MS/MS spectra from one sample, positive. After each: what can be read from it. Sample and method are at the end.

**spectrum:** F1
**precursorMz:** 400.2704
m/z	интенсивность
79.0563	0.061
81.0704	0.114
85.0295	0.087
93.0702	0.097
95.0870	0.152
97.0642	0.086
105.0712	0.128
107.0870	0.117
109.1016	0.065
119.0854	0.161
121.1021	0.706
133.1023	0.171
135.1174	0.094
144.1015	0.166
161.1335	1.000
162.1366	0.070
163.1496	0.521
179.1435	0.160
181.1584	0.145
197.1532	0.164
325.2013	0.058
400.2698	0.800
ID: Tentative composition C21H38NO6+. Eluted at 3.9 min.
Peak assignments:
81.0704: C6H9+
85.0295: C4H5O2+
93.0702: C7H9+
95.0870: C7H11+
105.0712: C8H9+
107.0870: C8H11+
109.1016: C8H13+
119.0854: C9H11+
121.1021: C9H13+
133.1023: C10H13+
135.1174: C10H15+
161.1335: C12H17+
163.1496: C12H19+
179.1435: C12H19O+
325.2013: C18H29O5+
400.2698: C21H38NO6+ precursor

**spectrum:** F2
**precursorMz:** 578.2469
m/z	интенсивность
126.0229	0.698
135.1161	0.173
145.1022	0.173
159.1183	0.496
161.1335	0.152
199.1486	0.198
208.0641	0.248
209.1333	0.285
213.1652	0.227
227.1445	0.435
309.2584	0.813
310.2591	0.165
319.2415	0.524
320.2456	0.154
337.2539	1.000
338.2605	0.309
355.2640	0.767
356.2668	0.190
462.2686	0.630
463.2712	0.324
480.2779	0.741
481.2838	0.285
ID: Likely formula C26H43NO9S2 ([M+H]+, ion C26H44NO9S2+). Class: Steroids and steroid derivatives. This scan alone may not settle the call. Eluted at 4.0 min.
Peak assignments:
126.0229: C2H8NO3S+
145.1022: C11H13+
159.1183: C12H15+
161.1335: C12H17+
199.1486: C15H19+
208.0641: C7H14NO4S+
209.1333: C16H17+
213.1652: C16H21+
227.1445: C16H19O+
309.2584: C23H33+
337.2539: C24H33O+
338.2605: C24H34O+•
355.2640: C24H35O2+
463.2712: C26H39O7+
Possible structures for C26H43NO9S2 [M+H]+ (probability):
14% CC(CCC(=O)NCCS(=O)(=O)O)C1CCC2C3CCC4CC(OS(=O)(=O)O)CCC4(C)C3CC(=O)C12C (in silico)
86% other

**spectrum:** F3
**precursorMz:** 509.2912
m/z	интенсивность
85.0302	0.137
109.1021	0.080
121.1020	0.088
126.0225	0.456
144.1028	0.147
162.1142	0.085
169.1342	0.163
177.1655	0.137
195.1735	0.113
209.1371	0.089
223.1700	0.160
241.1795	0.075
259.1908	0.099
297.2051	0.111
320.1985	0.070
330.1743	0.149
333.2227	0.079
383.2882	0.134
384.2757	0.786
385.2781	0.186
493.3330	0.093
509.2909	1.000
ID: Likely formula C23H44N2O8S ([M+H]+, ion C23H45N2O8S+). Class: Fatty Acyls. Eluted at 4.0 min.
Peak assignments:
109.1021: C8H13+
121.1020: C9H13+
126.0225: C2H8NO3S+
144.1028: C7H14NO2+
162.1142: C7H16NO3+
169.1342: C9H17N2O+
177.1655: C13H21+
209.1371: C13H21S+
223.1700: C14H23O2+
259.1908: C14H27O4+
297.2051: C12H29N2O6+
330.1743: C16H28NO4S+
333.2227: C16H33N2O3S+
384.2757: C21H38NO5+
509.2909: C23H45N2O8S+ precursor
Possible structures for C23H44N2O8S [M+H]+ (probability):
23% C[N+](C)(C)CC(CC(=O)[O-])OC(=O)CCCCCCCCCCCCC(=O)NCCS(=O)(=O)O (in silico)
77% other

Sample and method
Species: Acinonyx jubatus
Mass spectrometer: maXis
Treatment: beef-only diet
Extract: 50% methanol
Method: C18 UHPLC, maXis Q-TOF, positive mode
Material: feces
Data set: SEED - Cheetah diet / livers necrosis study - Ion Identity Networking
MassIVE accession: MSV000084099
